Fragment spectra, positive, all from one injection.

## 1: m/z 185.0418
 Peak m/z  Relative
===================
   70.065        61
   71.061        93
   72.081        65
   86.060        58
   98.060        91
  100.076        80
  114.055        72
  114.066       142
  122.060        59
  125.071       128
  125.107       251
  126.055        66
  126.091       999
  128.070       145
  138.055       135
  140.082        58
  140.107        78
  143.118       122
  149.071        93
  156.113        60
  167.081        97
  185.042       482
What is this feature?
Ion formula probably C6H10NaO5+. This scan alone may not settle the call. Some main peaks are unassigned, so the spectrum may be mixed. Retention time: 0.3 min.

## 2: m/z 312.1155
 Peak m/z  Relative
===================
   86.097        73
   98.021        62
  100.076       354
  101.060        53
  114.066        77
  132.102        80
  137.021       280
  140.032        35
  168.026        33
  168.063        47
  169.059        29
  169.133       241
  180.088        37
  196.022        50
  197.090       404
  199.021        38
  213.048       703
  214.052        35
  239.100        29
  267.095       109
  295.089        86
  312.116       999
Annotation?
C11H19N3NaO6+; most likely C11H19N3O6 as [M+Na]+. No structure assigned. This scan alone may not settle the call. Retention time: 0.4 min.
Annotated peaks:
- 86.097 C5H12N+
- 98.021 C2H5NNaO2+
- 100.076 C5H10NO+
- 101.060 C5H9O2+
- 114.066 C4H8N3O+ (C7H11NaO5 lost)
- 132.102 C6H14NO2+ (C5H5N2NaO4 lost)
- 137.021 C5H6NaO3+ (C6H13N3O3 lost)
- 140.032 C4H7NNaO3+ (C7H12N2O3 lost)
- 168.026 C5H7NNaO4+ (C6H12N2O2 lost)
- 168.063 C6H11NNaO3+ (C5H8N2O3 lost)
- 169.059 C5H10N2NaO3+ (C6H9NO3 lost)
- 169.133 C9H17N2O+ (C2H2NNaO5 lost)
- 196.022 C6H7NNaO5+ (C5H12N2O lost)
- 197.090 C7H14N2NaO3+ (C4H5NO3 lost)
- 199.021 C6H8NaO6+ (C5H11N3 lost)
- 213.048 C6H10N2NaO5+ (C5H9NO lost)
- 239.100 C9H16N2NaO4+ (C2H3NO2 lost)
- 267.095 C10H16N2NaO5+ (CH3NO lost)
- 295.089 C11H16N2NaO6+ (NH3 lost)
- 312.116 C11H19N3NaO6+ precursor

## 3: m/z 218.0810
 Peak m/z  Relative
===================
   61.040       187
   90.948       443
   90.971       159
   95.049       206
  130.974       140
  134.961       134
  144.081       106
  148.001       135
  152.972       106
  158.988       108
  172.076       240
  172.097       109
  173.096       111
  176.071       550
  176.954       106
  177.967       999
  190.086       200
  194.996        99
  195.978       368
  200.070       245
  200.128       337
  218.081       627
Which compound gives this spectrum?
Ion formula probably C12H12NO3+. Some main peaks are unassigned, so the spectrum may be mixed. Retention time: 0.1 min.

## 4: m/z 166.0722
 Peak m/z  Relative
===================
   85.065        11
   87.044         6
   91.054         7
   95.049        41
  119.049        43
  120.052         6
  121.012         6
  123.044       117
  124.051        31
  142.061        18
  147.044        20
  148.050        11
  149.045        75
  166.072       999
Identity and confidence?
Ion formula probably C6H8N5O+. Retention time: 0.4 min.

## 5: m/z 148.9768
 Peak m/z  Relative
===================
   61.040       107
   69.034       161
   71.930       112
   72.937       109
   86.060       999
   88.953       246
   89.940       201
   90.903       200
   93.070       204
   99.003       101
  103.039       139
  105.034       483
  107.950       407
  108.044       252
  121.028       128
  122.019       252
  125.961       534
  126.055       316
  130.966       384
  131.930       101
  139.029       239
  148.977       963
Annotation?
Probably not a sample metabolite as such: iron adduct ion, FeC2H7NO3+. This scan alone may not settle the call. Retention time: 0.2 min.

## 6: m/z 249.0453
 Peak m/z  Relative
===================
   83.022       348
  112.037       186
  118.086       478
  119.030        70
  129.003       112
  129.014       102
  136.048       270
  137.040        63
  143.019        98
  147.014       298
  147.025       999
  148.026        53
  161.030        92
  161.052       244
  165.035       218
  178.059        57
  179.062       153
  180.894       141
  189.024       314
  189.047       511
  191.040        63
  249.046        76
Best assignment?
Precursor loses C2H4O2 to 189.024. No formula scored well. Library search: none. Retention time: 0.2 min.

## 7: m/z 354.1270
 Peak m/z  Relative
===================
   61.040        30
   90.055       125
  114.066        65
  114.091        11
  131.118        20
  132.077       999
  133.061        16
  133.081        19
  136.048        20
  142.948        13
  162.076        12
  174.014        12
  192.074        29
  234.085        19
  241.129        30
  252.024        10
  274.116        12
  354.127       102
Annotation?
C13H21N3NaO7+; most likely C13H21N3O7 as [M+Na]+. No structure assigned. Another ion of the same compound would help confirm this. Retention time: 0.3 min.
Annotated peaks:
- 90.055 C3H8NO2+
- 114.066 C4H8N3O+
- 132.077 C4H10N3O2+
- 354.127 C13H21N3NaO7+ precursor

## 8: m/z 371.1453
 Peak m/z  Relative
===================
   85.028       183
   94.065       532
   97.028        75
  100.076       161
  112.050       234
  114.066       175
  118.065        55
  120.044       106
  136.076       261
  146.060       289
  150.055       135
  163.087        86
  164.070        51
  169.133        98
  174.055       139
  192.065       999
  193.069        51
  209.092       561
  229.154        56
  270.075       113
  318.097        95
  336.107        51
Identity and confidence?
[M+H]+ of C16H22N2O8; best candidate, uncertain: NC(CC(=O)c1ccccc1NC1OC(CO)C(O)C(O)C1O)C(=O)O. Retention time: 0.4 min.
Ranked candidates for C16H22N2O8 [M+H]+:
- NC(CC(=O)c1ccccc1NC1OC(CO)C(O)C(O)C1O)C(=O)O (0.62)
- something else (0.38)
Annotated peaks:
- 85.028 C4H5O2+
- 94.065 C6H8N+
- 97.028 C5H5O2+
- 100.076 C5H10NO+
- 118.065 C8H8N+
- 120.044 C7H6NO+
- 136.076 C8H10NO+
- 146.060 C9H8NO+
- 150.055 C8H8NO2+
- 163.087 C9H11N2O+
- 164.070 C9H10NO2+
- 169.133 C9H17N2O+
- 174.055 C10H8NO2+ (C6H15NO6 lost)
- 192.065 C10H10NO3+ (C6H13NO5 lost)
- 209.092 C10H13N2O3+ (C6H10O5 lost)
- 270.075 C15H12NO4+ (CH11NO4 lost)
- 318.097 C16H16NO6+ (2 H2O + NH3 lost)
- 336.107 C16H18NO7+ (H2O + NH3 lost)

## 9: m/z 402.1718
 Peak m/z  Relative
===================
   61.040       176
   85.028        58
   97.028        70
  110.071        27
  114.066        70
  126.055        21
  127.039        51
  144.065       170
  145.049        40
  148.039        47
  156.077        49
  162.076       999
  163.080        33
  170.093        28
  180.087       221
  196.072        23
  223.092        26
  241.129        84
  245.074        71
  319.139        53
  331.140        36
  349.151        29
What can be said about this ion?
C13H28N3O11+; most likely C13H24N2O11 as [M+NH4]+. No structure assigned. Retention time: 0.3 min.
Ranked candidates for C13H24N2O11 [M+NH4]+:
- NC(=O)NC1OC(CO)C(OC2OC(CO)C(O)C(O)C2O)C(O)C1O (0.16)
- 1,3-bis[3,4,5-trihydroxy-6-(hydroxymethyl)oxan-2-yl]urea, O=C(NC1OC(CO)C(O)C(O)C1O)NC1OC(CO)C(O)C(O)C1O (0.07)
- something else (0.77)
Annotated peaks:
- 85.028 C4H5O2+
- 97.028 C5H5O2+
- 114.066 C4H8N3O+
- 127.039 C6H7O3+
- 144.065 C6H10NO3+
- 145.049 C6H9O4+
- 148.039 C8H6NO2+
- 156.077 C6H10N3O2+
- 162.076 C6H12NO4+
- 180.087 C6H14NO5+

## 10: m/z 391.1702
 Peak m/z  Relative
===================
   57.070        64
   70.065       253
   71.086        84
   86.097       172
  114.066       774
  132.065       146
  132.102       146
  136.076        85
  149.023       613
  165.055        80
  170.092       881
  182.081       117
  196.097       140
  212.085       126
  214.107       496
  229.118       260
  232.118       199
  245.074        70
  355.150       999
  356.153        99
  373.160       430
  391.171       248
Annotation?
C16H27N2O9+; most likely C16H26N2O9 as [M+H]+. No structure assigned. Retention time: 0.4 min.
Annotated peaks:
- 57.070 C4H9+
- 70.065 C4H8N+
- 71.086 C5H11+
- 86.097 C5H12N+
- 132.065 C5H10NO3+
- 132.102 C6H14NO2+
- 136.076 C8H10NO+
- 149.023 C8H5O3+
- 165.055 C9H9O3+
- 182.081 C9H12NO3+
- 196.097 C10H14NO3+ (C6H13NO6 lost)
- 214.107 C10H16NO4+ (C6H11NO5 lost)
- 229.118 C10H17N2O4+ (C6H10O5 lost)
- 232.118 C10H18NO5+ (C6H9NO4 lost)
- 355.150 C16H23N2O7+ (2 H2O lost)
- 373.160 C16H25N2O8+ (H2O lost)
- 391.171 C16H27N2O9+ precursor

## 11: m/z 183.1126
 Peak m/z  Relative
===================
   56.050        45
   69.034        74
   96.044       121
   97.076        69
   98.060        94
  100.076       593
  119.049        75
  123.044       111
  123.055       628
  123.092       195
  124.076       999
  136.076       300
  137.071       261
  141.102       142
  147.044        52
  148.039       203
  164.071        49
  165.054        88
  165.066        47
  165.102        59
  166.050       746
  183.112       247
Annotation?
C9H15N2O2+; most likely C9H14N2O2 as [M+H]+. No structure assigned. Retention time: 0.5 min.
Annotated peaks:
- 56.050 C3H6N+ (C6H9NO2 lost)
- 69.034 C4H5O+ (C5H10N2O lost)
- 96.044 C5H6NO+ (C4H9NO lost)
- 97.076 C5H9N2+ (C4H6O2 lost)
- 98.060 C5H8NO+ (C4H7NO lost)
- 100.076 C5H10NO+ (C4H5NO lost)
- 119.049 C8H7O+ (CH8N2O lost)
- 123.044 C7H7O2+ (C2H8N2 lost)
- 123.055 C6H7N2O+ (C3H8O lost)
- 123.092 C7H11N2+ (C2H4O2 lost)
- 124.076 C7H10NO+ (C2H5NO lost)
- 136.076 C8H10NO+ (CH5NO lost)
- 137.071 C7H9N2O+ (C2H6O lost)
- 141.102 C7H13N2O+ (C2H2O lost)
- 165.102 C9H13N2O+ (H2O lost)
- 183.112 C9H15N2O2+ precursor

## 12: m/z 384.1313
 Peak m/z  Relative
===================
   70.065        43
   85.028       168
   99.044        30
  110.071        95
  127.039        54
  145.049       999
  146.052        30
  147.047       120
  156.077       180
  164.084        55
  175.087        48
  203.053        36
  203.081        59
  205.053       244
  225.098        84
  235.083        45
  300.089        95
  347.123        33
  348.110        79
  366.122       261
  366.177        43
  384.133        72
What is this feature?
Precursor loses H2O to 366.122. Low-mass fragments fit 156.077 C6H10N3O2+, 145.049 C6H9O4+, 127.039 C6H7O3+, 110.071 C5H8N3+, 85.028 C4H5O2+. Candidate ion formulas, none certain: C17H23ClN3O5+, score 0.11. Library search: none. Retention time: 0.4 min.

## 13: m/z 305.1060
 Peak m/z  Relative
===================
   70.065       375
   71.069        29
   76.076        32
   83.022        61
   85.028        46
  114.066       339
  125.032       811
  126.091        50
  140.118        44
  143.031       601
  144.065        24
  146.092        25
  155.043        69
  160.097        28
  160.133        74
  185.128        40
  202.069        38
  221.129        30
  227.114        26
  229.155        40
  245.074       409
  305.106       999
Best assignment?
Low-mass fragments fit 140.118 C7H14N3+, 126.091 C7H12NO+, 114.066 C4H8N3O+, 85.028 C4H5O2+, 70.065 C4H8N+. Often a marker: 70.065 (proline immonium); isomers are possible. No formula scored well. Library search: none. Retention time: 0.3 min.

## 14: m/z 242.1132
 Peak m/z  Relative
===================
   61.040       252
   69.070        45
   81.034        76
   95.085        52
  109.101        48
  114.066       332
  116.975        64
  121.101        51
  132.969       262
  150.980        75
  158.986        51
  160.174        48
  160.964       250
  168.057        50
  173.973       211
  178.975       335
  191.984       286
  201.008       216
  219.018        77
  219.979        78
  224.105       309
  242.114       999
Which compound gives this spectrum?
Low-mass fragments fit 114.066 C4H8N3O+, 109.101 C8H13+, 95.085 C7H11+, 81.034 C5H5O+, 69.070 C5H9+. No formula scored well. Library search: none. Retention time: 0.1 min.

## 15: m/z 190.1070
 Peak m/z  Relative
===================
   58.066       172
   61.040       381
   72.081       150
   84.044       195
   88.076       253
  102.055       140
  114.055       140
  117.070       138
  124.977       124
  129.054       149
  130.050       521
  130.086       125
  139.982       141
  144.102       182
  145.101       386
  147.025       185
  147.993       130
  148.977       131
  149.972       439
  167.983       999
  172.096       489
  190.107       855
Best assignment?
Composition C8H16NO4+; not identified further. Retention time: 0.2 min.

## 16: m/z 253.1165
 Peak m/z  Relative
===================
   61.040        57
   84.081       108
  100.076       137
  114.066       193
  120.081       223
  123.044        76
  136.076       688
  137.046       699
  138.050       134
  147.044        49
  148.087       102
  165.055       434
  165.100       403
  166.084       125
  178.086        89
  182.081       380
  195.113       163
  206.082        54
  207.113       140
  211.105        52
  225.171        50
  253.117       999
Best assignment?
C10H18N2NaO4+; most likely C10H18N2O4 as [M+Na]+. No structure assigned. This scan alone may not settle the call. Retention time: 0.5 min.
Ranked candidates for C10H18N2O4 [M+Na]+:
- N,N'-Diacetyl-lysine, CC(=O)NCCCCC(NC(C)=O)C(=O)O (0.42)
- something else (0.58)
Annotated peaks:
- 84.081 C5H10N+ (C5H8NNaO4 lost)
- 100.076 C5H10NO+ (C5H8NNaO3 lost)
- 120.081 C8H10N+ (C2H8NNaO4 lost)
- 123.044 C7H7O2+ (C3H11N2NaO2 lost)
- 136.076 C8H10NO+ (C2H8NNaO3 lost)
- 147.044 C9H7O2+ (CH11N2NaO2 lost)
- 165.055 C9H9O3+ (CH9N2NaO lost)
- 165.100 C7H14N2NaO+ (C3H4O3 lost)
- 166.084 C7H13NNaO2+ (C3H5NO2 lost)
- 178.086 C10H12NO2+ (H6NNaO2 lost)
- 182.081 C9H12NO3+ (CH6NNaO lost)
- 195.113 C10H15N2O2+ (H3NaO2 lost)
- 211.105 C8H16N2NaO3+ (C2H2O lost)
- 253.117 C10H18N2NaO4+ precursor

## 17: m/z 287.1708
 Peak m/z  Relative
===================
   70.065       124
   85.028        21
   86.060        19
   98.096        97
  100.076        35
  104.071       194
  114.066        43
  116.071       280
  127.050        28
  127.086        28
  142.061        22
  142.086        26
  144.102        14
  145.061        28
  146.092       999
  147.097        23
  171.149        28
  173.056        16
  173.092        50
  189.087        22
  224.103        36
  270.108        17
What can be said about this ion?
Low-mass fragments fit 146.092 C5H12N3O2+, 116.071 C5H10NO2+, 104.071 C4H10NO2+, 98.096 C6H12N+, 70.065 C4H8N+. Candidate ion formulas, none certain: C12H23N4O4+, score 0.36. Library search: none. Retention time: 0.4 min.

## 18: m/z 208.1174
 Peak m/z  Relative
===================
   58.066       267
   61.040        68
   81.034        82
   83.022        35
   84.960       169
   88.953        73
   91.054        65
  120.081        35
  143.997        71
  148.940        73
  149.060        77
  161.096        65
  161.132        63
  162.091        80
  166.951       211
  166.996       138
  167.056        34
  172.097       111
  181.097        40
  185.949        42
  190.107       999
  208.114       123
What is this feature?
C8H18NO5+; most likely C8H17NO5 as [M+H]+. No structure assigned. Retention time: 0.2 min.
Annotated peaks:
- 58.066 C3H8N+ (C5H10O5 lost)
- 81.034 C5H5O+ (C3H13NO4 lost)
- 91.054 C7H7+ (CH11NO5 lost)
- 172.097 C8H14NO3+ (2 H2O lost)
- 190.107 C8H16NO4+ (H2O lost)

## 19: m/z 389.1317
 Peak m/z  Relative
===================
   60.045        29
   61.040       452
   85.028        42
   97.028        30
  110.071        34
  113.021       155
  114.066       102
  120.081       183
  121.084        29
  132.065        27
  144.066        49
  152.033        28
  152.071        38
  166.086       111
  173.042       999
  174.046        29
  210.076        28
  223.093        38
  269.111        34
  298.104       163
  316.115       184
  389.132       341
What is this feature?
Ion formula probably C17H22N2NaO7+. Retention time: 0.4 min.
Ranked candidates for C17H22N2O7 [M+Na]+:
- O=C(O)C1Cc2c([nH]c3ccccc23)C(C(O)C(O)C(O)C(O)CO)N1 (0.49)
- Tryptophan 2-C-mannoside, NC(Cc1c(C2OC(CO)C(O)C(O)C2O)[nH]c2ccccc12)C(=O)O (0.04)
- something else (0.47)
Annotated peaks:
- 85.028 C4H5O2+
- 113.021 C3H6NaO3+
- 120.081 C8H10N+
- 144.066 C6H10NO3+
- 166.086 C9H12NO2+
- 173.042 C5H10NaO5+
- 298.104 C15H17NNaO4+ (C2H5NO3 lost)
- 316.115 C15H19NNaO5+ (C2H3NO2 lost)
- 389.132 C17H22N2NaO7+ precursor

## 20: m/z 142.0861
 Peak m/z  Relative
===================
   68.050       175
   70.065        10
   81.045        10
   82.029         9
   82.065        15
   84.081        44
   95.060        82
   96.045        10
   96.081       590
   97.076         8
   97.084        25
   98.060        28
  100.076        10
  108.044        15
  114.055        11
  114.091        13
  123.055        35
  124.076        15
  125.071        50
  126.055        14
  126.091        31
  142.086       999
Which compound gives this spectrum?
C7H12NO2+; most likely C7H11NO2 as [M+H]+. No structure assigned. Retention time: 0.4 min.
Annotated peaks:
- 68.050 C4H6N+ (C3H6O2 lost)
- 84.081 C5H10N+ (C2H2O2 lost)
- 96.081 C6H10N+ (CH2O2 lost)
- 98.060 C5H8NO+ (C2H4O lost)
- 142.086 C7H12NO2+ precursor

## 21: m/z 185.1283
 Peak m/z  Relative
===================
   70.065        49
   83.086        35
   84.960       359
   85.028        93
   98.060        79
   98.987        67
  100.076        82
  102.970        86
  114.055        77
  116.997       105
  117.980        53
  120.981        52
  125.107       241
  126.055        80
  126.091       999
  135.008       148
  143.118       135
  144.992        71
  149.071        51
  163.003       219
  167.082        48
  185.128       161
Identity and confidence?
C9H17N2O2+; most likely C9H16N2O2 as [M+H]+. No structure assigned. Retention time: 0.1 min.
Ranked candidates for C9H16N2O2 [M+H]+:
- N-[3-(2-oxopyrrolidin-1-yl)propyl]acetamide, CC(=O)NCCCN1CCCC1=O (0.46)
- something else (0.54)
Annotated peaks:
- 70.065 C4H8N+ (C5H9NO2 lost)
- 85.028 C4H5O2+ (C5H12N2 lost)
- 98.060 C5H8NO+ (C4H9NO lost)
- 100.076 C5H10NO+ (C4H7NO lost)
- 114.055 C5H8NO2+ (C4H9N lost)
- 125.107 C7H13N2+ (C2H4O2 lost)
- 126.055 C6H8NO2+ (C3H9N lost)
- 126.091 C7H12NO+ (C2H5NO lost)
- 143.118 C7H15N2O+ (C2H2O lost)
- 185.128 C9H17N2O2+ precursor

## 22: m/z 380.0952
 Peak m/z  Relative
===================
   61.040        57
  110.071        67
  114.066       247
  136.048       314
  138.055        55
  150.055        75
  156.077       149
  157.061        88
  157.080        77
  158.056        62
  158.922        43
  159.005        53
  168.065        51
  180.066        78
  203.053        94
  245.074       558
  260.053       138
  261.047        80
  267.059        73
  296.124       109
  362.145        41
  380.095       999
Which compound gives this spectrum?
Ion formula probably C12H23KNO10+. Another ion of the same compound would help confirm this. Retention time: 0.3 min.

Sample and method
Species: Homo sapiens
MS platform: Q Exactive
Study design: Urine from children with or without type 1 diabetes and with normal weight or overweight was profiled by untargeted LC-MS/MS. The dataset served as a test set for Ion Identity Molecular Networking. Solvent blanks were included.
Method: C18 RP-UHPLC, positive mode, Q Exactive
Material: urine
Project: IIN - Seed Urine Data
MassIVE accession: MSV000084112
